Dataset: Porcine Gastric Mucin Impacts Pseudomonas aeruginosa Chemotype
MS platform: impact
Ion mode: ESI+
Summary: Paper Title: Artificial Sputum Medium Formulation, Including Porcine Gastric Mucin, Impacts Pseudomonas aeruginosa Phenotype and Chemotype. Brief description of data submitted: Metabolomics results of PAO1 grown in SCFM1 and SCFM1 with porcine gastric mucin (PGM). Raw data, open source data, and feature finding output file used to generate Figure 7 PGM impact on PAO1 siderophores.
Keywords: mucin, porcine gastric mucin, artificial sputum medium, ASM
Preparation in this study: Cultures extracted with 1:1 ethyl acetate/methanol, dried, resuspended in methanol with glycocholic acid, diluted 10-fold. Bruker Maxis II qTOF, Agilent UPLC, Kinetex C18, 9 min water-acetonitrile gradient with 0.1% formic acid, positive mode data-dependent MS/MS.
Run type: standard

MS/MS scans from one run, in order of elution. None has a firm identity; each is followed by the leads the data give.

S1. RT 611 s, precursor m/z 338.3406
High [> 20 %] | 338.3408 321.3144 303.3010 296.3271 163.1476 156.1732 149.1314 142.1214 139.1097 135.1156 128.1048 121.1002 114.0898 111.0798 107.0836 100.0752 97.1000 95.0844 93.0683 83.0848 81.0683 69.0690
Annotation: C22H44NO+; most likely C22H43NO as [M+H]+. No structure assigned. Class: Fatty Acyls.
Fragment ions: 69.0690 C5H9+ | 83.0848 C6H11+ | 95.0844 C7H11+ | 97.1000 C7H13+ | 100.0752 C5H10NO+ | 111.0798 C7H11O+ | 114.0898 C6H12NO+ | 121.1002 C9H13+ | 135.1156 C10H15+ | 142.1214 C8H16NO+ | 149.1314 C11H17+ | 156.1732 C10H22N+ | 163.1476 C12H19+ | 321.3144 C22H41O+ (NH3 lost) | 338.3408 precursor

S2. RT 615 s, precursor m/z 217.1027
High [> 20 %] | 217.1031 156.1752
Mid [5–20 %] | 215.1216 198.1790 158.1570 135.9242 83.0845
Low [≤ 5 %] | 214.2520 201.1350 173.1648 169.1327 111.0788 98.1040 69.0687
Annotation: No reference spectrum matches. No formula scored well.

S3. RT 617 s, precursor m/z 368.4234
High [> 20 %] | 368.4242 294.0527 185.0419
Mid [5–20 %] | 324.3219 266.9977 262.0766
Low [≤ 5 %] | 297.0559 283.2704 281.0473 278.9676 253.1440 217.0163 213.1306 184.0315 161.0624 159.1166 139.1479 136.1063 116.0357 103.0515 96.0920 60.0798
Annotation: Ion formula probably C25H54N+. A better scan would help confirm this.

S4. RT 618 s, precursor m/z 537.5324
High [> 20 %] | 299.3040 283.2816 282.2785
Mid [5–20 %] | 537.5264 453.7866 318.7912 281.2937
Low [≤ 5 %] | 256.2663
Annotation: [M+H]+ of C34H68N2O2; a weak lead is N-[2-(hexadecanoylamino)ethyl]hexadecanamide, CCCCCCCCCCCCCCCC(=O)NCCNC(=O)CCCCCCCCCCCCCCC or something close to it. Class: Fatty Acyls.
Structure candidates for C34H68N2O2 [M+H]+, most likely first: N-[2-(hexadecanoylamino)ethyl]hexadecanamide, CCCCCCCCCCCCCCCC(=O)NCCNC(=O)CCCCCCCCCCCCCCC, p=0.65 | other, p=0.35
Fragment ions: 281.2937 C18H37N2+ | 282.2785 C18H36NO+ | 299.3040 C18H39N2O+

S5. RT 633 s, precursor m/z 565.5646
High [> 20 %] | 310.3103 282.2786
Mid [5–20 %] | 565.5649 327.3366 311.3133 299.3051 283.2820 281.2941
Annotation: [M+H]+ of C36H72N2O2; probably N-[2-(hexadecanoylamino)ethyl]octadecanamide, CCCCCCCCCCCCCCCCCC(=O)NCCNC(=O)CCCCCCCCCCCCCCC or a near isomer. Class: Fatty Acyls.
Structure candidates for C36H72N2O2 [M+H]+, most likely first: N-[2-(hexadecanoylamino)ethyl]octadecanamide, CCCCCCCCCCCCCCCCCC(=O)NCCNC(=O)CCCCCCCCCCCCCCC, p=0.73 | other, p=0.27
Fragment ions: 281.2941 C18H37N2+ | 282.2786 C18H36NO+ | 299.3051 C18H39N2O+ | 310.3103 C20H40NO+ | 327.3366 C20H43N2O+ | 565.5649 precursor

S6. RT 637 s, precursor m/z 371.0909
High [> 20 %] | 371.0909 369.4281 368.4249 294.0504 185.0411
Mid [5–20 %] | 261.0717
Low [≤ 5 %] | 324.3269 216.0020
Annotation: Ion formula probably C24H19S2+. Some main peaks are unassigned, so the spectrum may be mixed.

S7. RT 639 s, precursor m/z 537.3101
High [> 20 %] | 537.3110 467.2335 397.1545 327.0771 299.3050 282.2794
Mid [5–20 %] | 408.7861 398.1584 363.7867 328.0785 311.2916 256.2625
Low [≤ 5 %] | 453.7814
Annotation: Ion formula probably C33H46O4P+. Some main peaks are unassigned, so the spectrum may be mixed.

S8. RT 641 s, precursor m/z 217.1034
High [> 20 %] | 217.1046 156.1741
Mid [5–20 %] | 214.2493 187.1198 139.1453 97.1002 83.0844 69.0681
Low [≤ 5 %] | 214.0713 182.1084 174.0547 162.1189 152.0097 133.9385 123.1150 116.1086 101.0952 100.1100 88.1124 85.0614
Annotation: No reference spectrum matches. No formula scored well. Mass differences fit C5H8O4 to 85.0614.
